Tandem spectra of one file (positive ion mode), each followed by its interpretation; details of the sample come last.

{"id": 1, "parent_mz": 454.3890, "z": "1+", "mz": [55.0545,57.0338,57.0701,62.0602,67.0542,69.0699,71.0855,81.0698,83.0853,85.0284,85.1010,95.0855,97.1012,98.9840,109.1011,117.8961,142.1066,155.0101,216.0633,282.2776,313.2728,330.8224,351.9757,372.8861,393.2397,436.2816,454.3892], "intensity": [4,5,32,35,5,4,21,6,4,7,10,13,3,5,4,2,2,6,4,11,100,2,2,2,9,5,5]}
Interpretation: Ion formula C27H52NO4+; adduct and structure open. Likely class: Fatty Acyls. This scan alone may not settle the call. RT 452 s.
Fragment ions: m/z 454.3892 C27H52NO4+ precursor; m/z 313.2728 C19H37O3+; m/z 95.0855 C7H11+; m/z 85.1010 C6H13+; m/z 85.0284 C4H5O2+; m/z 83.0853 C6H11+; m/z 81.0698 C6H9+; m/z 71.0855 C5H11+; m/z 67.0542 C5H7+; m/z 62.0602 C2H8NO+; m/z 57.0701 C4H9+; m/z 57.0338 C3H5O+

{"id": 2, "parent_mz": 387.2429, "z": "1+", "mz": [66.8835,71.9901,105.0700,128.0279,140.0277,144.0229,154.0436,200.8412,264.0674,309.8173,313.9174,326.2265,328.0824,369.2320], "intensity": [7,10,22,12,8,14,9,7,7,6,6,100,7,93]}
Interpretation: Losses from the precursor: H2O to 369.2320. Ranked ion formulas (unconfirmed): C18H35N4O3S+ 0.76. Top candidate: [M+H]+ of C18H34N4O3S. Assuming C18H35N4O3S+: fragments: 369.2320 C18H33N4O2S+, 326.2265 C17H32N3OS+, 154.0436 C6H8N3S+, 144.0229 C4H6N3OS+, 140.0277 C5H6N3S+, 128.0279 C4H6N3S+, 105.0700 C8H9+, 71.9901 C2H2NS+. RT 473 s.

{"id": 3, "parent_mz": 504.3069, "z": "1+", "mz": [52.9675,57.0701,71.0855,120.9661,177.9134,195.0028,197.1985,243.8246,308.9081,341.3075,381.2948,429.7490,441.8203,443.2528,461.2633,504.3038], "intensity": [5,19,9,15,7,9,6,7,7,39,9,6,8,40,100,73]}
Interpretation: A weak lead: LPE 18:0, C23H48NO7P, [M+Na]+. This scan alone may not settle the call. RT 491 s.
Fragment ions: m/z 504.3038 C23H48NNaO7P+ precursor; m/z 461.2633 C21H43NaO7P+ (C2H5N lost); m/z 443.2528 C21H41NaO6P+ (C2H7NO lost); m/z 195.0028 C3H9NaO6P+; m/z 71.0855 C5H11+; m/z 57.0701 C4H9+

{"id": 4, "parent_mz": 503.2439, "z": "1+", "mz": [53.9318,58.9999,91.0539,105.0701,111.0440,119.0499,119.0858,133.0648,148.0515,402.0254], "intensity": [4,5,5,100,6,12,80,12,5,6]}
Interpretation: Low-mass fragments fit 119.0858 C9H11+, 111.0440 C6H7O2+, 105.0701 C8H9+, 91.0539 C7H7+. RT 495 s.

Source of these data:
Source: Homo sapiens
Instrument: Q Exactive
Sample metadata: clinical group: cystic fibrosis
Dataset: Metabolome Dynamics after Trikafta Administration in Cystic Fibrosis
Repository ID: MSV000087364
